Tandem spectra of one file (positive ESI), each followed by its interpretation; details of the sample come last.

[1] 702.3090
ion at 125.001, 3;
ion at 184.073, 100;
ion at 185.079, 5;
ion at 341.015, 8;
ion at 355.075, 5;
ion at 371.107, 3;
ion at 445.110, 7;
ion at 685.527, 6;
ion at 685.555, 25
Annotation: Ranked ion formulas (unconfirmed): C34H49NNaO13+ (76% of fragment height). Retention time: 5.8 min.

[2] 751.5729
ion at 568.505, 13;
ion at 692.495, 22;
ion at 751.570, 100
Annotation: Lipid SM 36:2;O2 (C41H81N2O6P, [M+Na]+); chains and positions are not fixed. (p = 0.96). Retention time: 6.0 min.
Fragment ions: 692.495: C38H72NNaO6P+ (loss of C3H9N); 751.570: C41H81N2NaO6P+ (precursor)

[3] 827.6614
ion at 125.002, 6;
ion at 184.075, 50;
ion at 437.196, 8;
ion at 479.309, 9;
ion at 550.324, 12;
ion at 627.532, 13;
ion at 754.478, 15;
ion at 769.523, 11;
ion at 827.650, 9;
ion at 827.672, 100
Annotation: Ion C47H92N2O7P+, likely [M+NH4]+ of C47H88NO7P; structure open. Retention time: 6.0 min.

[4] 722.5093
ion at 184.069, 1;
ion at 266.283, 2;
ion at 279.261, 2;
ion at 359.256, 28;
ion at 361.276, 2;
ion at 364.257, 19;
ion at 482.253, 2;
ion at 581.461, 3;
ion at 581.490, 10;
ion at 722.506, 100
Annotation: The ion is C41H73NO7P+. Retention time: 6.3 min.

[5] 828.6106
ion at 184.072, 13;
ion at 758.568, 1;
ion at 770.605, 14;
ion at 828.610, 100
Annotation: Best ion formula, uncertain: C46H87NO9P+. Another ion of the same compound would help confirm this. (p = 0.72). Retention time: 6.8 min.
Fragment ions: 184.072: C5H15NO4P+; 758.568: C42H81NO8P+ (loss of C4H6O); 770.605: C44H85NO7P+ (loss of C2H2O2); 828.610: C46H87NO9P+ (precursor)

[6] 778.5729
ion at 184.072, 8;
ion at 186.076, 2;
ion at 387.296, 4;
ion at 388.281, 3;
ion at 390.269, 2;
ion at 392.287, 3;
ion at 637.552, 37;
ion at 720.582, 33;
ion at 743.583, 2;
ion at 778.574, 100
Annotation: The ion is C45H81NO7P+. Class: Glycerophospholipids. (p = 0.97). Retention time: 7.0 min.
Fragment ions: 184.072: C9H12O4+•; 720.582: C44H81O5P+•; 778.574: C45H81NO7P+ (precursor)

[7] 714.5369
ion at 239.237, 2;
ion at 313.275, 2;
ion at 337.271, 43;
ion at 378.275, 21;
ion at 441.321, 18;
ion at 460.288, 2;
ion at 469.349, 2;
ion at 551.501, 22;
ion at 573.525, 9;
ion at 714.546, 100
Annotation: Best ion formula, uncertain: C40H77NO7P+. Retention time: 7.0 min.
Fragment ions: 239.237: C16H31O+; 313.275: C19H37O3+; 337.271: C21H37O3+; 378.275: C19H41NO4P+; 551.501: C35H67O4+; 573.525: C38H69O3+; 714.546: C40H77NO7P+ (precursor)

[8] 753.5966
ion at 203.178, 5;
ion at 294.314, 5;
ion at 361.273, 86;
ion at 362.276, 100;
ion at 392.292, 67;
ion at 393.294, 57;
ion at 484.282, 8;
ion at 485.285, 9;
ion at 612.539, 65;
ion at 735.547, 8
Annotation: Ranked ion formulas (unconfirmed): C43H81N2O8+ (85% of fragment height). Retention time: 7.3 min.

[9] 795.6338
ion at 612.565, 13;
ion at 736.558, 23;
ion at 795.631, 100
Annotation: Ion C44H89N2NaO6P+, likely [M+Na]+ of C44H89N2O6P; structure open. Class: Sphingolipids. (p = 0.95). Retention time: 7.5 min.
Fragment ions: 736.558: C41H80NNaO6P+ (loss of C3H9N); 795.631: C44H89N2NaO6P+ (precursor)

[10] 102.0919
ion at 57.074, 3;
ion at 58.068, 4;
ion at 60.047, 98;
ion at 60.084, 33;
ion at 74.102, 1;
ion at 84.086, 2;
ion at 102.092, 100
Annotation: Best ion formula, uncertain: C5H12NO+. Retention time: 7.5 min.

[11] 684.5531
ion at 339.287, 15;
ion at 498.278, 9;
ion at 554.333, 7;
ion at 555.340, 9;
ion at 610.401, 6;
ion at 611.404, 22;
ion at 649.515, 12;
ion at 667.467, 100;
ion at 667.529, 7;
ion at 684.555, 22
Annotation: The ion is C43H74NO5+. Some main peaks are unassigned, so the spectrum may be mixed. Retention time: 7.6 min.

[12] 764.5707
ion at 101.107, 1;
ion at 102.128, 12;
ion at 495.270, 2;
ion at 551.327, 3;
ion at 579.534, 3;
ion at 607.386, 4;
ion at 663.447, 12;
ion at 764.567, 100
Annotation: Low-mass fragments fit 102.128 C6H16N+, 101.107 C5H13N2+. Retention time: 7.6 min.

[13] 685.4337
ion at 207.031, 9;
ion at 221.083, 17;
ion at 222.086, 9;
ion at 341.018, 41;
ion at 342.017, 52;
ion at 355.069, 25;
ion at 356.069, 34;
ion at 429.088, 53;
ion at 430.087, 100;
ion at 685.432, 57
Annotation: Likely siloxane background ion. (p = 0.95). Retention time: 8.0 min.

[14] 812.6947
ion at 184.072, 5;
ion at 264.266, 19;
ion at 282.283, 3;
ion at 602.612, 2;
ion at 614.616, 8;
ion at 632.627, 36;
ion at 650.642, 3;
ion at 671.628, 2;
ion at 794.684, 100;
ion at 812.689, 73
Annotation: Neutral losses: H2O to 794.684. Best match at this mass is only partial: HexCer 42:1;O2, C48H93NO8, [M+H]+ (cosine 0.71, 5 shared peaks). Retention time: 8.4 min.

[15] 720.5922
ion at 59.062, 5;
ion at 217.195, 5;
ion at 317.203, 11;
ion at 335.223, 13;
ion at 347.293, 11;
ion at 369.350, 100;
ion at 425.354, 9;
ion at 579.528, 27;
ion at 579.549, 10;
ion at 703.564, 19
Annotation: Tentatively CCCCCC(O)C=CC1C(=O)C=CC1CC=CCCCC(=O)OC1CCC2(C)C(=CCC3C2CCC2(C)C(C(C)CCCC(C)C)CCC32)C1 (C47H74O4, [M+NH4]+). Class: Steroids and steroid derivatives. (p = 0.57). Retention time: 8.8 min.
Fragment ions: 217.195: C16H25+; 335.223: C20H31O4+; 347.293: C23H39O2+; 369.350: C27H45+; 579.549: C41H71O+; 703.564: C47H75O4+ (loss of NH3)
Possible structures for C47H74O4 [M+NH4]+ (probability): CCCCCC(O)C=CC1C(=O)C=CC1CC=CCCCC(=O)OC1CCC2(C)C(=CCC3C2CCC2(C)C(C(C)CCCC(C)C)CCC32)C1, p=0.57; not listed, p=0.43

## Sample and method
This injection: run type: pooled QC; method: positive mode QTOF
Data set: Metabolomics Workbench ST000680 - GNPS - Functional genomics study on Non Alcoholic fatty liver disease (NAFLD) - part III
MassIVE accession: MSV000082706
